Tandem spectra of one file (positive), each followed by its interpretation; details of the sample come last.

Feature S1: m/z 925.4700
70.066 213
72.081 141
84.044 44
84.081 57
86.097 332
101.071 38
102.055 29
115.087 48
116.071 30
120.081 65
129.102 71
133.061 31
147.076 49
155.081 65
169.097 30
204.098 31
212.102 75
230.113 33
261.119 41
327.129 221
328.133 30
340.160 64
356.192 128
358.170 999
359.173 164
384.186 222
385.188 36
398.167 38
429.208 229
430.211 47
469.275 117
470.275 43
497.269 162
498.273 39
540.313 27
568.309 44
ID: Fragments with one fitting formula: 120.081 C8H10N+, 86.097 C5H12N+, 84.081 C5H10N+, 72.081 C4H10N+, 70.066 C4H8N+. RT 9.5 min.

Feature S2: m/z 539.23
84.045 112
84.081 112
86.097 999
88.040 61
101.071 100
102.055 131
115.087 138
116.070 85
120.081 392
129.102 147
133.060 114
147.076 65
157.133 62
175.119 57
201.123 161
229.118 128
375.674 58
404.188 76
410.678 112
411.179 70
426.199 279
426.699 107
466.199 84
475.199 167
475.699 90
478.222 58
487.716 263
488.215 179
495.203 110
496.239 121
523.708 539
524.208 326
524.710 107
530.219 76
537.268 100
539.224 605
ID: Fragments with one fitting formula: 120.081 C8H10N+, 116.070 C5H10NO2+, 115.087 C5H11N2O+, 102.055 C4H8NO2+, 101.071 C4H9N2O+, 88.040 C3H6NO2+, 86.097 C5H12N+, 84.081 C5H10N+, 84.045 C4H6NO+. RT 9.5 min.

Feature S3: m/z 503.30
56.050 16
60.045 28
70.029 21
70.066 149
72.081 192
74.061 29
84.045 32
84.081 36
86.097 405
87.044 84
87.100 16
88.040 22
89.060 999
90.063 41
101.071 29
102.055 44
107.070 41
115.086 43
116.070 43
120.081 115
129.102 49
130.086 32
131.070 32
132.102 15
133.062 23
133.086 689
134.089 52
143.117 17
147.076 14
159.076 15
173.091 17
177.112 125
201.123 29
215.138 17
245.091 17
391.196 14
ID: Fragments with one fitting formula: 120.081 C8H10N+, 89.060 C4H9O2+, 87.044 C4H7O2+, 86.097 C5H12N+, 72.081 C4H10N+, 70.066 C4H8N+. RT 9.5 min.

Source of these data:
Species: Nostoc punctiforme
Acquired on: Q Exactive
Preparation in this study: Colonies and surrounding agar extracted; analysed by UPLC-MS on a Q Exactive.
Sample: strain: ATCC 29133 (PCC 73102); extract: agar surrounding colonies; genotype: pks2 knockout
Study: Nostoc punctiforme ATCC 29133
